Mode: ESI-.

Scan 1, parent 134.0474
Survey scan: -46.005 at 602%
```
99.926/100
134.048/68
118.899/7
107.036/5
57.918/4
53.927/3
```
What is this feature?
Tentative composition C5H4N5-. Some main peaks are unassigned, so the spectrum may be mixed. Elutes at 179 s. Collision energy 40.

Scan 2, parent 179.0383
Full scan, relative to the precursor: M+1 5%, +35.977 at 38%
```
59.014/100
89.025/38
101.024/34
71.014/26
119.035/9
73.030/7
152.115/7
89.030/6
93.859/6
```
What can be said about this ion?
Ion C6H11O4S-, likely [M-H]- of C6H12O4S; structure open. Likely class: Organooxygen compounds. Confidence 0.85. Elutes at 181 s. Collision energy 40.
Candidates for C6H12O4S [M-H]-, with the chance of each: 0.22 S5-methyl-5-thio-ribose, CSCC1OC(O)C(O)C1O; 0.12 2-(hydroxymethyl)-5-methylsulfanyloxolane-3,4-diol, CSC1OC(CO)C(O)C1O; 0.03 2-(hydroxymethyl)-5-sulfanyloxane-3,4-diol, OCC1OCC(S)C(O)C1O; 0.03 2-(sulfanylmethyl)oxane-3,4,5-triol, OC1COC(CS)C(O)C1O (in silico); 0.60 none of these
Peak assignments: m/z 59.014 C2H3O2- (C4H8O2S lost); m/z 71.014 C3H3O2- (C3H8O2S lost); m/z 73.030 C3H5O2- (C3H6O2S lost); m/z 89.025 C3H5O3- (C3H6OS lost); m/z 101.024 C4H5O3- (C2H6OS lost); m/z 119.035 C4H7O4- (C2H4S lost)

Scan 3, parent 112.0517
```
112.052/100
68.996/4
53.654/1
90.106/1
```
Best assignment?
Tentative composition C4H6N3O-. A better scan would help confirm this. Elutes at 182 s. Collision energy 40.

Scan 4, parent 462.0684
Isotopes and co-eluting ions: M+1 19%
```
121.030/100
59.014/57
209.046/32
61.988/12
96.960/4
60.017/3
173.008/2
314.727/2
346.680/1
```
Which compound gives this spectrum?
Formula candidates: C21H20NO7S2- (score 0.10, explains 84%). By mass alone: 59.014 C2H3O2-. Elutes at 185 s. Collision energy 40.

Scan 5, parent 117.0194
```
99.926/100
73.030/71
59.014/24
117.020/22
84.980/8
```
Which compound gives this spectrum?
Composition C4H5O4-; not identified further. The spectrum may be mixed. Elutes at 187 s. Collision energy 40.

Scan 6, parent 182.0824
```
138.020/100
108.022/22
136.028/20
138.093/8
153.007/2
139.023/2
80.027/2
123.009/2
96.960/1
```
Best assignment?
Tentative composition C9H12NO3-. Confidence 0.58. The spectrum may be mixed. Elutes at 190 s. Collision energy 40.
Peak assignments: m/z 108.022 C6H4O2-•; m/z 138.020 C6H4NO3- (C3H8 lost); m/z 138.093 C8H12NO- (CO2 lost)

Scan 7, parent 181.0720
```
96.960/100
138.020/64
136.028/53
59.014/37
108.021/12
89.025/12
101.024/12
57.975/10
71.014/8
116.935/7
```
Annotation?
Tentative composition C6H13O6-. Some main peaks are unassigned, so the spectrum may be mixed. The spectrum may be mixed. Elutes at 195 s. Collision energy 40.

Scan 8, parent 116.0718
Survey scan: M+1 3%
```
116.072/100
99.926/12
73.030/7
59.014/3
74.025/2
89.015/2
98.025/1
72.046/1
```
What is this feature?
Composition C5H10NO2-; not identified further. Elutes at 205 s. Collision energy 40.

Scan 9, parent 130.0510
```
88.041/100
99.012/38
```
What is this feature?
Composition C5H8NO3-; not identified further. A better scan would help confirm this. Confidence 0.98. The spectrum may be mixed. Elutes at 210 s. Collision energy 40.
Peak assignments: m/z 88.041 C3H6NO2- (C2H2O lost)

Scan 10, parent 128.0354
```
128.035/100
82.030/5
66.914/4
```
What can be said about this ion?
Composition C5H6NO3-; not identified further. A better scan would help confirm this. Confidence 0.98. The spectrum may be mixed. Elutes at 217 s. Collision energy 40.
Peak assignments: m/z 82.030 C4H4NO- (CH2O2 lost); m/z 128.035 C5H6NO3- (precursor)

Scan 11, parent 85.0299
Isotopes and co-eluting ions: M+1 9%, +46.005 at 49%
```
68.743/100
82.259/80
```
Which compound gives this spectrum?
Tentative composition C4H5O2-. Another ion of the same compound would help confirm this. Some main peaks are unassigned, so the spectrum may be mixed. Elutes at 220 s. Collision energy 40.

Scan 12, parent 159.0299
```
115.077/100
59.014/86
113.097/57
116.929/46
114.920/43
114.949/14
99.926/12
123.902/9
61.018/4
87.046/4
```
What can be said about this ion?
Composition C6H7O5-; not identified further. Some main peaks are unassigned, so the spectrum may be mixed. The spectrum may be mixed. Elutes at 224 s. Collision energy 40.

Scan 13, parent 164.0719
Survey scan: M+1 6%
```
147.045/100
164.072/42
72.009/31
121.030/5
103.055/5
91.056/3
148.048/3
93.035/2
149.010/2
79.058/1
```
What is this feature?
Tentatively Phenylalanine, NC(Cc1ccccc1)C(=O)O (C9H11NO2, [M-H]-). Likely class: Carboxylic acids and derivatives. Confidence 0.60. Elutes at 225 s. Collision energy 40.
Candidates for C9H11NO2 [M-H]-, with the chance of each: 0.60 Phenylalanine, NC(Cc1ccccc1)C(=O)O; 0.40 none of these
Peak assignments: m/z 72.009 C2H2NO2- (C7H8 lost); m/z 103.055 C8H7- (CH3NO2 lost); m/z 121.030 C7H5O2- (C2H5N lost); m/z 147.045 C9H7O2- (NH3 lost); m/z 164.072 C9H10NO2- (precursor)

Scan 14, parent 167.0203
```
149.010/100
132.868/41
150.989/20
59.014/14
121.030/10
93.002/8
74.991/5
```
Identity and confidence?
Losses from the precursor: H2O to 149.010. By mass alone: 59.014 C2H3O2-. Elutes at 227 s. Collision energy 40.

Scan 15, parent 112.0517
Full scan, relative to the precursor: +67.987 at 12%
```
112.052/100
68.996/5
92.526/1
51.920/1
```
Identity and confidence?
Tentative composition C4H6N3O-. A better scan would help confirm this. Elutes at 229 s. Collision energy 40.

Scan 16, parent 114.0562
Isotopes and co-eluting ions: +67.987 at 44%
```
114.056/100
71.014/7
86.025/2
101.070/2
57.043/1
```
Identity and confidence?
Ion C5H8NO2-, likely [M-H]- of C5H9NO2; structure open. Confidence 0.87. Elutes at 232 s. Collision energy 40.
Peak assignments: m/z 71.014 C3H3O2- (C2H5N lost); m/z 86.025 C3H4NO2- (C2H4 lost); m/z 114.056 C5H8NO2- (precursor)

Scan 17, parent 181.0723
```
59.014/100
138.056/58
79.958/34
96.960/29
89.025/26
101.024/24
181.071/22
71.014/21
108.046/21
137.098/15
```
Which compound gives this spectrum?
[M-H]- of C6H14O6; a weak lead is Mannitol, OCC(O)C(O)C(O)C(O)CO or something close to it. The spectrum may be mixed. Elutes at 232 s. Collision energy 40.

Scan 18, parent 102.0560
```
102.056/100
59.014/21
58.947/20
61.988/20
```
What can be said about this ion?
Composition C4H8NO2-; not identified further. The spectrum may be mixed. Elutes at 257 s. Collision energy 40.

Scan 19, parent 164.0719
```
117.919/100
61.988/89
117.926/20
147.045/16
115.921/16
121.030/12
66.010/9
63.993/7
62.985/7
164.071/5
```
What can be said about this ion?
Composition C9H10NO2-; not identified further. Some main peaks are unassigned, so the spectrum may be mixed. The spectrum may be mixed. Elutes at 279 s. Collision energy 40.

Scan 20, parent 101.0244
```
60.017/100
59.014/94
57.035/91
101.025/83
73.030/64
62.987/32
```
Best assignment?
Composition C4H5O3-; not identified further. Confidence 1.00. The spectrum may be mixed. Elutes at 285 s. Collision energy 40.
Peak assignments: m/z 57.035 C3H5O- (CO2 lost); m/z 59.014 C2H3O2- (C2H2O lost); m/z 73.030 C3H5O2- (CO lost); m/z 101.025 C4H5O3- (precursor)

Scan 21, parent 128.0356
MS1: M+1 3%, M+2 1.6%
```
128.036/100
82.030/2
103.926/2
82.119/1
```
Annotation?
Composition C5H6NO3-; not identified further. Elutes at 288 s. Collision energy 40.

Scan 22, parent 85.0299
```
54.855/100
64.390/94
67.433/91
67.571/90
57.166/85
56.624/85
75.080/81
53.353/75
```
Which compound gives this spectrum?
Tentative composition C4H5O2-. Another ion of the same compound would help confirm this. Some main peaks are unassigned, so the spectrum may be mixed. The spectrum may be mixed. Elutes at 295 s. Collision energy 40.

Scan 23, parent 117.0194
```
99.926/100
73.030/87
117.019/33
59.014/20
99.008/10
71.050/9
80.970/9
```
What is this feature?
Composition C4H5O4-; not identified further. Confidence 1.00. The spectrum may be mixed. Elutes at 305 s. Collision energy 40.
Peak assignments: m/z 59.014 C2H3O2- (C2H2O2 lost); m/z 73.030 C3H5O2- (CO2 lost); m/z 99.008 C4H3O3- (H2O lost); m/z 117.019 C4H5O4- (precursor)

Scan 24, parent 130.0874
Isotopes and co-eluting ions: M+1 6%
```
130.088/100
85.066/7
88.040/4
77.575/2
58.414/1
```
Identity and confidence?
Composition C6H12NO2-; not identified further. Confidence 1.00. Elutes at 322 s. Collision energy 40.
Peak assignments: m/z 85.066 C5H9O- (CH3NO lost); m/z 88.040 C3H6NO2- (C3H6 lost); m/z 130.088 C6H12NO2- (precursor)

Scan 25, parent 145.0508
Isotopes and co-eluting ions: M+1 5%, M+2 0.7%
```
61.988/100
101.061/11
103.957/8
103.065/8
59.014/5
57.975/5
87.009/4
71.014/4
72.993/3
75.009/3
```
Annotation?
Composition C6H9O4-; not identified further. Some main peaks are unassigned, so the spectrum may be mixed. Elutes at 323 s. Collision energy 40.

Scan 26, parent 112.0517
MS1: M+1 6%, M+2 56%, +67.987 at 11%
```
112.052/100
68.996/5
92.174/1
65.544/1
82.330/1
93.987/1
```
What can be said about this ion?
Tentative composition C4H6N3O-. A better scan would help confirm this. Elutes at 324 s. Collision energy 40.

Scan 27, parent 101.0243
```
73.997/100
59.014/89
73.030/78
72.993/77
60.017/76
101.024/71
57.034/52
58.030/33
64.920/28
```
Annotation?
Composition C4H5O3-; not identified further. Confidence 0.97. The spectrum may be mixed. Elutes at 333 s. Collision energy 40.
Peak assignments: m/z 57.034 C3H5O- (CO2 lost); m/z 59.014 C2H3O2- (C2H2O lost); m/z 72.993 C2HO3- (C2H4 lost); m/z 73.030 C3H5O2- (CO lost); m/z 101.024 C4H5O3- (precursor)

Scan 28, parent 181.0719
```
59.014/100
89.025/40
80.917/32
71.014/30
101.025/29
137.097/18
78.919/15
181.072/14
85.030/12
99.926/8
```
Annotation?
[M-H]- of C6H14O6; probably Mannitol, OCC(O)C(O)C(O)C(O)CO or a near isomer. Confidence 0.72. The spectrum may be mixed. Elutes at 353 s. Collision energy 40.
Candidates for C6H14O6 [M-H]-, with the chance of each: 0.72 Mannitol, OCC(O)C(O)C(O)C(O)CO; 0.04 2-(hydroxymethyl)pentane-1,2,3,4,5-pentol, OCC(O)C(O)C(O)(CO)CO; 0.03 hexane-1,2,3,4,5,5-hexol, CC(O)(O)C(O)C(O)C(O)CO; 0.21 none of these
Peak assignments: m/z 59.014 C2H3O2- (C4H10O4 lost); m/z 71.014 C3H3O2- (C3H10O4 lost); m/z 85.030 C4H5O2- (C2H8O4 lost); m/z 89.025 C3H5O3- (C3H8O3 lost); m/z 101.025 C4H5O3- (C2H8O3 lost); m/z 181.072 C6H13O6- (precursor)

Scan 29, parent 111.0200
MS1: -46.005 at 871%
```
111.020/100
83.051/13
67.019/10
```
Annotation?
Composition C4H3N2O2-; not identified further. Elutes at 364 s. Collision energy 40.

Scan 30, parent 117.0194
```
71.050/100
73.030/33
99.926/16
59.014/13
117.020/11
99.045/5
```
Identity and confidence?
Composition C4H5O4-; not identified further. The spectrum may be mixed. Elutes at 365 s. Collision energy 40.

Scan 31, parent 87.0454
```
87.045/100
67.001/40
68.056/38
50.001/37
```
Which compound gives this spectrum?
Tentative composition C4H7O2-. A better scan would help confirm this. The spectrum may be mixed. Elutes at 369 s. Collision energy 40.

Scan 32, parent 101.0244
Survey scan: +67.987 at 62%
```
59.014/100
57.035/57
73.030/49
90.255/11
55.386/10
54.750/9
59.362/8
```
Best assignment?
Composition C4H5O3-; not identified further. Confidence 1.00. Elutes at 374 s. Collision energy 40.
Peak assignments: m/z 57.035 C3H5O- (CO2 lost); m/z 59.014 C2H3O2- (C2H2O lost); m/z 73.030 C3H5O2- (CO lost)

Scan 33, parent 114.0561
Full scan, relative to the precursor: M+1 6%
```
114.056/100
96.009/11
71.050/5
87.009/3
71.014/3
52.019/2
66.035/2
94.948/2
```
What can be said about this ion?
Ion C5H8NO2-, likely [M-H]- of C5H9NO2; structure open. Elutes at 376 s. Collision energy 40.

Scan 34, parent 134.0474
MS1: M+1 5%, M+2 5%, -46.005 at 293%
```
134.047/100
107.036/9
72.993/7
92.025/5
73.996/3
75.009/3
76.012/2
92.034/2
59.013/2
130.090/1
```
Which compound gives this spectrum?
Composition C5H4N5-; not identified further. Elutes at 386 s. Collision energy 40.

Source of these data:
Organism or sample type: Mus musculus
MS platform: Thermo Q Exactive Plus Orbitrap
Preparation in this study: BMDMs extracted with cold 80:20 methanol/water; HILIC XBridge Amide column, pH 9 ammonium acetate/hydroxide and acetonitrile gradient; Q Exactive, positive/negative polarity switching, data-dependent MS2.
Treatment: untreated
Material: bone marrow-derived macrophages
Genotype: ApoE knockout
Sample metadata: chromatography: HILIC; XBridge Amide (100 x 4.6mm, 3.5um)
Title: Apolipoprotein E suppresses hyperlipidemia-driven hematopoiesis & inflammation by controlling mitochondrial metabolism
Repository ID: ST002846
